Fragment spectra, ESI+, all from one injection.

{"spectrum": 1, "precursorMz": 283.2642, "x": [81.070, 83.085, 85.104, 97.063, 97.099, 99.117, 121.101, 125.097, 129.090, 135.119, 139.110, 143.108, 149.134, 151.148, 153.129, 163.144, 167.144, 171.138, 181.161, 185.154, 199.168, 209.192, 213.184, 247.242, 248.248, 265.254, 266.259, 283.267], "abundance": [19, 19, 17, 16, 15, 16, 30, 32, 21, 27, 37, 29, 34, 17, 20, 19, 25, 19, 25, 26, 18, 15, 25, 71, 23, 100, 31, 49], "assignment": ["C6H9+", "", "", "", "", "C7H15+", "C9H13+", "C8H13O+", "", "", "", "C8H15O2+", "C11H17+", "C11H19+", "C10H17O+", "", "C11H19O+", "", "", "C11H21O2+ loss of C7H14", "", "C14H25O+ loss of C4H10O", "", "C18H31+ loss of 2 H2O", "", "C18H33O+ loss of H2O", "", "precursor"]}
-> Ion formula C18H35O2+; adduct and structure open. A better scan would help confirm this. tR 10.3 min.

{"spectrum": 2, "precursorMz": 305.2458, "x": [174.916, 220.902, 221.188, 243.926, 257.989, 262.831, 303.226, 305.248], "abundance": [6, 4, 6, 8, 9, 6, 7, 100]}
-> Ion formula C18H34NaO2+; adduct and structure open. This ion alone may not settle the call. tR 10.3 min.

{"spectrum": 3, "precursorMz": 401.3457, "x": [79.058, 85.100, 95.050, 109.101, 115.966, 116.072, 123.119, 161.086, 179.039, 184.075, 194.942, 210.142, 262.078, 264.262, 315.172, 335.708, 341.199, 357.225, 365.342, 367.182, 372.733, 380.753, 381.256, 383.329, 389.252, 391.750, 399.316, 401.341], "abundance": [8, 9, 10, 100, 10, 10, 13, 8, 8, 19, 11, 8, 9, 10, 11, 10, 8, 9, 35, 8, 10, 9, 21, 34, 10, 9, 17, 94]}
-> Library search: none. No confident formula. Low-mass fragments fit 116.072 C5H10NO2+, 109.101 C8H13+, 95.050 C6H7O+. tR 10.4 min.

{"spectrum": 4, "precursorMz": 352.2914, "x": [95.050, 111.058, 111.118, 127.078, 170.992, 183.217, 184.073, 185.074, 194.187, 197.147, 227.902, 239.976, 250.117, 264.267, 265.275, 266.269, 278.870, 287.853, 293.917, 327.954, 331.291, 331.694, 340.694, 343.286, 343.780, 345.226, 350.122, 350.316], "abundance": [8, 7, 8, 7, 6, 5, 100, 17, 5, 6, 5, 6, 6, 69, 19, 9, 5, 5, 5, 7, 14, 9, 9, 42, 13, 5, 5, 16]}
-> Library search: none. No confident formula. Low-mass fragments fit 111.118 C8H15+, 95.050 C6H7O+. tR 10.4 min.

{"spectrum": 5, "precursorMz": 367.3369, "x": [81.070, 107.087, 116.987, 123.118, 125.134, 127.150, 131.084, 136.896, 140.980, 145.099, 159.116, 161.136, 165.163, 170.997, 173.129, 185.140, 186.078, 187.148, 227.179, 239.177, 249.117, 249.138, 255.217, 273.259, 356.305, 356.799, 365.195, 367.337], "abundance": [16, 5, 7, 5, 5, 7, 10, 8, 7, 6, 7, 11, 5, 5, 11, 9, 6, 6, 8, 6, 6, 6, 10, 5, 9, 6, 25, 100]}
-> Tentative composition C27H43+. A better scan would help confirm this. tR 10.5 min.

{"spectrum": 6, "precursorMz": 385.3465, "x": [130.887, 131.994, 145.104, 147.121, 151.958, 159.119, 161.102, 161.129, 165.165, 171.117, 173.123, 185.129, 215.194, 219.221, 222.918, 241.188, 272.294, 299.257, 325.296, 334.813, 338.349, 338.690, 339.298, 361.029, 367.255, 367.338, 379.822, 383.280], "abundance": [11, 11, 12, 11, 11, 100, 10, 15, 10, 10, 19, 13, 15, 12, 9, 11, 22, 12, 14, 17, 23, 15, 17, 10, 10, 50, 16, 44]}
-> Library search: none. No confident formula. Losses from the precursor: H2O to 367.338. Low-mass fragments fit 171.117 C13H15+, 165.165 C12H21+. tR 10.5 min.

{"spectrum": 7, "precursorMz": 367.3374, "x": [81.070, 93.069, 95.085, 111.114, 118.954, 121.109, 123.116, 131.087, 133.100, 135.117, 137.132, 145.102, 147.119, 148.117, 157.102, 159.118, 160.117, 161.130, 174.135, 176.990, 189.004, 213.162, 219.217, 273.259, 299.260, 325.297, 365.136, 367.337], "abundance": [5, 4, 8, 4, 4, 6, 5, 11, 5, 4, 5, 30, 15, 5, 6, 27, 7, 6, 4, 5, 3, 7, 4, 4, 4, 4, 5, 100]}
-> Tentative composition C27H43+. tR 10.5 min.

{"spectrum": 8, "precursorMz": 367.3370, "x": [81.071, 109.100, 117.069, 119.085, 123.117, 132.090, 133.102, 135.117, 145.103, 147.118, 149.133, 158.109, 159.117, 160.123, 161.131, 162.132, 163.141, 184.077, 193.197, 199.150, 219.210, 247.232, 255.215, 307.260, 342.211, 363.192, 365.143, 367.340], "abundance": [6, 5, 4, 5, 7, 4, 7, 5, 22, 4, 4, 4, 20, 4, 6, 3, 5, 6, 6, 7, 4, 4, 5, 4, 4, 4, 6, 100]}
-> Tentative composition C27H43+. tR 10.5 min.

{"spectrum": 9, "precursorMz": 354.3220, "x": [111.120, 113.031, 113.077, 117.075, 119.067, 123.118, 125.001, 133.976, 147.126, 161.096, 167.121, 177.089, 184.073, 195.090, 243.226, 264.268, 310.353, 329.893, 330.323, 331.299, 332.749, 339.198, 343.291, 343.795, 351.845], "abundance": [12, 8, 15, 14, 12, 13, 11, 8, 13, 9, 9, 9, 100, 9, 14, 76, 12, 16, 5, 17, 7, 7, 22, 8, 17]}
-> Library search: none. No confident formula. Low-mass fragments fit 147.126 C5H15N4O+, 123.118 C9H15+. tR 10.6 min.

{"spectrum": 10, "precursorMz": 806.5672, "x": [88.039, 124.999, 135.120, 146.984, 184.074, 185.077, 264.270, 267.001, 284.010, 623.499, 624.500, 625.529, 666.592, 786.520, 803.469, 803.604, 804.553, 806.573], "abundance": [2, 4, 3, 3, 100, 9, 3, 3, 2, 9, 6, 4, 3, 2, 3, 2, 4, 25], "assignment": ["", "", "", "", "C5H15NO4P+", "", "", "", "", "", "", "", "", "", "", "", "", "precursor"]}
-> Probably PC 38:6, C46H80NO8P, as [M+H]+. tR 10.7 min.

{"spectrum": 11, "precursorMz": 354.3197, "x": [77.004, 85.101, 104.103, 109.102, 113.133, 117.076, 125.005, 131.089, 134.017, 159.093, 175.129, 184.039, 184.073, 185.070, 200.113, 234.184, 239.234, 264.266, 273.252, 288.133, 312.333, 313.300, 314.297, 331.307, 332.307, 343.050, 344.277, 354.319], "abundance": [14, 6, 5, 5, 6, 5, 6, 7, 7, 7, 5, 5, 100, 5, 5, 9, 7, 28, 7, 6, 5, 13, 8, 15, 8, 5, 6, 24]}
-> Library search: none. No confident formula. Low-mass fragments fit 113.133 C8H17+, 85.101 C6H13+. tR 10.8 min.

{"spectrum": 12, "precursorMz": 750.5481, "x": [89.063, 125.002, 145.090, 184.074, 185.082, 247.189, 264.273, 265.893, 269.039, 307.298, 316.211, 322.712, 339.286, 359.264, 361.269, 364.325, 388.299, 440.774, 446.296, 609.533, 611.546, 629.236, 677.365, 730.546, 747.475, 747.600, 748.554, 750.544], "abundance": [2, 7, 2, 100, 5, 3, 2, 3, 3, 2, 3, 2, 4, 4, 9, 3, 3, 2, 3, 7, 6, 5, 3, 3, 3, 7, 12, 20], "assignment": ["", "", "", "C5H15NO4P+", "C9H13O4+", "", "", "", "", "", "", "", "", "", "", "", "", "", "", "C38H73O3S+", "C38H75O3S+", "", "", "", "", "", "", "precursor"]}
-> Tentative composition C40H81NO7PS+. tR 10.8 min.

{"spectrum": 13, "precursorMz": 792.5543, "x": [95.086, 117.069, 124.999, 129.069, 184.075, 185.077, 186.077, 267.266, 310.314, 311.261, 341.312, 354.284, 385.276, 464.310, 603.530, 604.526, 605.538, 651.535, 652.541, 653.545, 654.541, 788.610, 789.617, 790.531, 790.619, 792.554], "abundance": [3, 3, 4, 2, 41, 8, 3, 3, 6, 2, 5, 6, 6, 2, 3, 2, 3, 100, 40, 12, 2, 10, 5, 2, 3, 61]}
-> Ion formula C45H79NO8P+; adduct and structure open. tR 10.9 min.

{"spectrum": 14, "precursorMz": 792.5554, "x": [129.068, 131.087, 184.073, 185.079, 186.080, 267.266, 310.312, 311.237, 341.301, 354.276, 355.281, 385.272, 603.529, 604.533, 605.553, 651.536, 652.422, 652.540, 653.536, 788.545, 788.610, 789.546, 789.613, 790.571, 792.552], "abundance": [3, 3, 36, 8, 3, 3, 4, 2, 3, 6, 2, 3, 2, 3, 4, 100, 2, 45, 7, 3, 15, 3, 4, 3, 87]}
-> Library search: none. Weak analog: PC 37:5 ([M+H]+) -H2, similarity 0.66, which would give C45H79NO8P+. No confident formula. Losses from the precursor: C2H8NO4P to 651.536. tR 10.9 min.

{"spectrum": 15, "precursorMz": 750.5458, "x": [86.089, 96.087, 99.116, 108.094, 117.056, 128.060, 175.132, 184.074, 185.077, 264.278, 279.256, 305.286, 359.254, 364.259, 387.294, 392.292, 393.282, 609.438, 609.523, 610.522, 611.538, 612.557, 613.585, 639.104, 747.536, 747.608, 748.535, 750.554], "abundance": [3, 2, 2, 3, 2, 2, 2, 100, 9, 3, 2, 3, 6, 5, 8, 2, 2, 2, 8, 2, 10, 3, 3, 2, 3, 6, 10, 41], "assignment": ["", "", "", "", "", "", "", "C5H15NO4P+", "", "", "", "", "", "", "C22H43O3S+", "", "", "", "", "", "", "", "", "", "", "", "", "precursor"]}
-> Tentative composition C40H81NO7PS+. A better scan would help confirm this. tR 10.9 min.

{"spectrum": 16, "precursorMz": 750.5471, "x": [105.072, 115.067, 139.103, 147.116, 163.111, 175.153, 184.074, 219.145, 249.248, 266.287, 359.258, 361.284, 364.260, 387.289, 387.901, 388.298, 392.289, 510.300, 610.536, 611.538, 612.530, 625.538, 665.935, 729.546, 746.595, 747.488, 747.610, 750.549], "abundance": [4, 3, 3, 4, 3, 4, 100, 3, 4, 3, 4, 7, 5, 9, 3, 5, 7, 6, 4, 17, 4, 3, 5, 3, 4, 6, 10, 33], "assignment": ["", "", "", "", "", "C10H23S+", "C5H15NO4P+", "", "", "", "", "", "", "", "", "C21H43NO3P+", "", "", "C37H73NO3P+", "", "", "", "", "", "", "", "", "precursor"]}
-> Tentative composition C40H81NO7PS+. tR 11.0 min.

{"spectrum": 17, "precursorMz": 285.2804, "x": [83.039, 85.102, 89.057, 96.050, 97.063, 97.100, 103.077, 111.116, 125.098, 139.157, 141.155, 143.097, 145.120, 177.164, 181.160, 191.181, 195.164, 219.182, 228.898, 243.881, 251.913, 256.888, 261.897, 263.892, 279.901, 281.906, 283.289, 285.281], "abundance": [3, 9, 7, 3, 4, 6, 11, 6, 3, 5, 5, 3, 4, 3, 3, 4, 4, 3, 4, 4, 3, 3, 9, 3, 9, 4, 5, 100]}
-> Ion formula C18H37O2+; adduct and structure open. A better scan would help confirm this. tR 11.0 min.

{"spectrum": 18, "precursorMz": 832.5860, "x": [86.097, 125.000, 146.983, 184.074, 185.079, 645.492, 646.489, 769.480, 770.482, 828.553, 829.554, 830.561, 832.585], "abundance": [5, 5, 5, 100, 3, 6, 5, 4, 3, 13, 17, 5, 39], "assignment": ["C5H12N+", "C2H6O4P+", "", "C5H15NO4P+", "", "", "", "", "", "", "", "", "precursor"]}
-> C48H83NO8P+; most likely C48H82NO8P as [M+H]+. No structure assigned. A better scan would help confirm this. tR 11.0 min.

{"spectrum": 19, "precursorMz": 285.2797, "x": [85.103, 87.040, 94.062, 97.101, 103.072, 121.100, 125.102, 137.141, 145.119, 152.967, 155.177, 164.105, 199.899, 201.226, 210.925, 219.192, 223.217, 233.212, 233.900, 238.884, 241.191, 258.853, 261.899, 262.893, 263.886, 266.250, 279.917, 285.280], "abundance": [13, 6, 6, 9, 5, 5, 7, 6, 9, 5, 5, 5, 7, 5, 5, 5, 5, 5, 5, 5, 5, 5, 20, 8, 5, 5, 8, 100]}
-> Tentative composition C18H37O2+. tR 11.0 min.

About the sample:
Species: Mus musculus
Mass spectrometer: Bruker impact HD (Q-TOF)
Preparation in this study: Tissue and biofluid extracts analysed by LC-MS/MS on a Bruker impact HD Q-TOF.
Material: fetal intestine
Time: embryonic day 17.5
Treatment: saline (vehicle control)
Study: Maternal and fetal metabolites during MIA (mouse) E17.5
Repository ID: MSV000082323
